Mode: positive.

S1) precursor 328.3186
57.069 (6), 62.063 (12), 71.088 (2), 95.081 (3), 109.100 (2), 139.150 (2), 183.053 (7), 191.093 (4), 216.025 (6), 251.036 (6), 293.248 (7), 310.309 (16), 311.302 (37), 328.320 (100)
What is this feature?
Ion formula probably C20H42NO2+. Eluted at 3.2 min.

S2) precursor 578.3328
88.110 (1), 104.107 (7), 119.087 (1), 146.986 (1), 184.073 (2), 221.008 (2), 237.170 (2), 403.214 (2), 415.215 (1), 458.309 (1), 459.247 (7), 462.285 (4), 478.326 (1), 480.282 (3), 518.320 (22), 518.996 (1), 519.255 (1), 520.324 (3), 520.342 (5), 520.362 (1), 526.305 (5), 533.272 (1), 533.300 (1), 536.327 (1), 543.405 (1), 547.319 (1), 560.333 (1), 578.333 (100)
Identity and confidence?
Fragments with one fitting formula: 119.087 C9H11+, 104.107 C5H14NO+. Possible markers: 104.107 (choline). Eluted at 1.7 min.

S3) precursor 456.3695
57.072 (3), 95.086 (3), 127.074 (5), 163.147 (3), 172.041 (3), 263.236 (3), 279.229 (13), 281.249 (6, C18H33O2+), 297.239 (4), 315.304 (13, C23H39+), 317.322 (4, C23H41+), 333.314 (33, C23H41O+), 335.329 (4), 344.934 (3), 351.325 (44, C23H43O2+), 358.957 (3), 361.308 (13, C24H41O2+ (loss of C2H9NO3)), 379.323 (6, C24H43O3+ (loss of C2H7NO2)), 395.354 (8, C25H47O3+ (loss of CH3NO2)), 396.287 (8), 397.289 (7), 403.359 (6), 414.271 (11), 415.272 (67), 421.340 (8), 421.369 (5), 439.341 (100, C26H47O5+ (loss of NH3)), 456.365 (64, C26H50NO5+ (precursor))
Which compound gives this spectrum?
Likely formula C26H46O5 ([M+NH4]+, ion C26H50NO5+). Eluted at 4.0 min.
Structure candidates for C26H46O5 [M+NH4]+, most likely first: CCCCCCCCCCCCCCCCCC=C1CC(CO)(COC(C)=O)OC1=O, p=0.23 | not listed, p=0.77

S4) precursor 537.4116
105.069 (3, C8H9+), 133.064 (4, C9H9O+), 224.170 (3), 282.057 (3), 339.242 (3), 347.293 (5, C21H40NaO2+), 388.293 (3), 389.349 (3), 394.100 (3), 400.191 (5), 403.361 (3), 406.290 (4), 420.328 (3), 450.154 (9), 465.373 (3), 466.378 (16), 479.207 (9), 483.367 (7), 484.388 (14), 501.386 (6), 501.399 (9), 502.372 (6), 502.402 (60), 519.376 (4), 519.406 (21, C30H56NaO5+ (loss of H2O)), 520.238 (25), 520.407 (39), 537.414 (100, C30H58NaO6+ (precursor))
What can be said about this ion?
Ion formula probably C30H58NaO6+. Eluted at 1.3 min.

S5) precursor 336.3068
89.060 (20), 133.086 (8), 151.097 (100, C6H15O4+), 169.159 (1), 301.285 (1), 319.286 (29, C18H39O4+ (loss of NH3))
What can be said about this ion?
Likely Triethylene Glycol Monododecyl Ether, CCCCCCCCCCCCOCCOCCOCCO or a close isomer (C18H38O4, [M+NH4]+). Likely class: Organooxygen compounds. Eluted at 1.8 min.
Structure candidates for C18H38O4 [M+NH4]+, most likely first: Triethylene Glycol Monododecyl Ether, CCCCCCCCCCCCOCCOCCOCCO, p=0.80 | 2-[2-[2-(10-methylundecoxy)ethoxy]ethoxy]ethanol, CC(C)CCCCCCCCCOCCOCCOCCO, p=0.03 | not listed, p=0.17

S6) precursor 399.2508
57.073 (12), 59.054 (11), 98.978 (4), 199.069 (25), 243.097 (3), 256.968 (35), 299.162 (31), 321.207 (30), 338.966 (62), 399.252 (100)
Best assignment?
Ion formula probably C18H40O7P+. Eluted at 2.5 min.

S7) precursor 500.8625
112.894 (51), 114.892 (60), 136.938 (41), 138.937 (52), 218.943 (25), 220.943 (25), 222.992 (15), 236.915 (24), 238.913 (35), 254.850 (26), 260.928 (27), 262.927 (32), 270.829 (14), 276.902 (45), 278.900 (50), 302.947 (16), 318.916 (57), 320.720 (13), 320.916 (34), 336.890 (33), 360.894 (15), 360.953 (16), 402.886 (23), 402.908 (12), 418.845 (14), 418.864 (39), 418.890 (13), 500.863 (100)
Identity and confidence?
Likely inorganic or metal-containing ion. Eluted at 0.4 min.

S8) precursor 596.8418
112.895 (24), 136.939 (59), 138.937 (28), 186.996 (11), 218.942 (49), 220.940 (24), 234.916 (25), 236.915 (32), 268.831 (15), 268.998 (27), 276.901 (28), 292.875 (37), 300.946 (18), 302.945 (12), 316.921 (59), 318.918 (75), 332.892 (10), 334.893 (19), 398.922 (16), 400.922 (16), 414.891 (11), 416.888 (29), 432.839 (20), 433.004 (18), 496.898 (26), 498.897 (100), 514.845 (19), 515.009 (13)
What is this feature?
Likely inorganic or metal-containing ion. Eluted at 0.4 min.

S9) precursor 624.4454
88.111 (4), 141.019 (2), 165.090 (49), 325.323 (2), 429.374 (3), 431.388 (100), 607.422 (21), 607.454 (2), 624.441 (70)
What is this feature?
Mass differences fit NH3 to 607.422. Tentative formulas, best first: C35H62NO8+ (85% of fragment height). The first would be C35H58O8 as [M+NH4]+. If C35H62NO8+: fragments: 607.422 C35H59O8+, 431.388 C29H51O2+, 165.090 C10H13O2+. Eluted at 3.1 min.

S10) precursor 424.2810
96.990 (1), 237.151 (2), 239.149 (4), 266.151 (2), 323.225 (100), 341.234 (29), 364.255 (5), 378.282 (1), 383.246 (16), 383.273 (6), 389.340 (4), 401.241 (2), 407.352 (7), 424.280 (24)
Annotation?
Tentative formulas, best first: C27H38NO3+ (59% of fragment height). Eluted at 3.3 min.

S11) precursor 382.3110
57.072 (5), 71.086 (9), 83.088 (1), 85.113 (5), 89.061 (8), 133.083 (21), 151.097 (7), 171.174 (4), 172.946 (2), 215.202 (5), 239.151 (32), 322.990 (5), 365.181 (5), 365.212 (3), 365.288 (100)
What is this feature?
Mass differences fit NH3 to 365.288. Fragments with one fitting formula: 71.086 C5H11+. Eluted at 1.0 min.

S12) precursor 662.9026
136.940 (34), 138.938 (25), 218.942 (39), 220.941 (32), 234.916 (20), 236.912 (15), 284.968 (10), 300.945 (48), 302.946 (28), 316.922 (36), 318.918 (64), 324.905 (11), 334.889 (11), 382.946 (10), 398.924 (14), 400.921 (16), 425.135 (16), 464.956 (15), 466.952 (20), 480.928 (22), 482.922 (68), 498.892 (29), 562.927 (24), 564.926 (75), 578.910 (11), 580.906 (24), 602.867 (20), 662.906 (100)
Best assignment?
Likely inorganic or metal-containing ion. Eluted at 0.5 min.

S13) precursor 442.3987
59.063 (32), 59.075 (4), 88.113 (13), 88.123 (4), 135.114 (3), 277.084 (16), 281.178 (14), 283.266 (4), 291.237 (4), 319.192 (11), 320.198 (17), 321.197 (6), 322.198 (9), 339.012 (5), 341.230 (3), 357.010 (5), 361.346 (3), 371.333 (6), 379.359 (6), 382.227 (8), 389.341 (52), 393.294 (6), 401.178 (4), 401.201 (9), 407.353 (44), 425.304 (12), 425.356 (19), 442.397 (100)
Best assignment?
Fragments with one fitting formula: 88.113 C5H14N+. Eluted at 2.0 min.

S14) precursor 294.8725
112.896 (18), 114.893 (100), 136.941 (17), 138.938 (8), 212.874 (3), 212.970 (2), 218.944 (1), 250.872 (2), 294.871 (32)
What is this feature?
Likely inorganic or metal-containing ion. Eluted at 0.4 min.

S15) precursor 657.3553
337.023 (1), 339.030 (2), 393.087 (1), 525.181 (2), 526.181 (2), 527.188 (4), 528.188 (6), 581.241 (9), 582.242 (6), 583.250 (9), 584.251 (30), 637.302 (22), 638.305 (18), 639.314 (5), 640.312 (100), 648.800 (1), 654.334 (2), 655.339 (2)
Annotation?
Tentative formulas, best first: C37H54O8P+ (46% of fragment height). Eluted at 2.6 min.

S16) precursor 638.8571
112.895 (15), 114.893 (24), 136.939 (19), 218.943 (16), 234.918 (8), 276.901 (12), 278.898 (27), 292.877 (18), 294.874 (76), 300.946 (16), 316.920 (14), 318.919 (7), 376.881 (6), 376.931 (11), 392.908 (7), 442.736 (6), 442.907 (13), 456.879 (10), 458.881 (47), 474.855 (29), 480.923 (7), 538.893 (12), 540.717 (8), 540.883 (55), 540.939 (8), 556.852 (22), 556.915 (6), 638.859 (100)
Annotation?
Likely inorganic or metal-containing ion. Eluted at 0.4 min.

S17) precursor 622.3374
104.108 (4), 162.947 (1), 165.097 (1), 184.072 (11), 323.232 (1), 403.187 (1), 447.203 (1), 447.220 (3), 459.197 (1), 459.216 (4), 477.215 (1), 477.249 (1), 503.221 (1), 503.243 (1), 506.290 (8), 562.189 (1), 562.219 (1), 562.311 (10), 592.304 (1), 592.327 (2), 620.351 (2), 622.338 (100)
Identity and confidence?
Mass differences fit CH2O to 592.327. Fragments with one fitting formula: 104.108 C5H14NO+. Possible markers: 104.108 (choline). Eluted at 2.6 min.

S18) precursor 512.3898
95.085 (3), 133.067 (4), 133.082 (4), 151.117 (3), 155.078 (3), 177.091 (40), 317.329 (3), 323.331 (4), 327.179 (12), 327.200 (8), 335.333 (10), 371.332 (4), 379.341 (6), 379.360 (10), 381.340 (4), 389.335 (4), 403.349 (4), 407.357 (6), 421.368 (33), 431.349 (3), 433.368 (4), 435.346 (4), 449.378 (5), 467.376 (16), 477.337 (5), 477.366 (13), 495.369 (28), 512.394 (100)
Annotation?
Fragments with one fitting formula: 95.085 C7H11+. Eluted at 3.8 min.

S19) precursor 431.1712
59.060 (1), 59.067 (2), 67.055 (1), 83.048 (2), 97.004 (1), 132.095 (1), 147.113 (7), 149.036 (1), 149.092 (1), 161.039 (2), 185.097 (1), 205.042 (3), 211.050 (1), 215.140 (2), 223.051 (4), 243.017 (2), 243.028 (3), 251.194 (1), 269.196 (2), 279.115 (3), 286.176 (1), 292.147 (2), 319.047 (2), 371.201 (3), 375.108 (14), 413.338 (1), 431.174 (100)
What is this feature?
Mass differences fit C4H8 to 375.108. Fragments with one fitting formula: 149.092 C5H13N2O3+, 67.055 C5H7+, 59.060 C2H7N2+. Eluted at 1.4 min.

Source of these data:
Study design: Lipidomics of retinal exudates in Coats disease, comparing subretinal fluid and cyst/blood-derived material with plasma from patients and a control. Pooled plasma, lipid standards and experiment pools serve as quality and reference samples.
Run type: pooled QC
Method: positive mode
Title: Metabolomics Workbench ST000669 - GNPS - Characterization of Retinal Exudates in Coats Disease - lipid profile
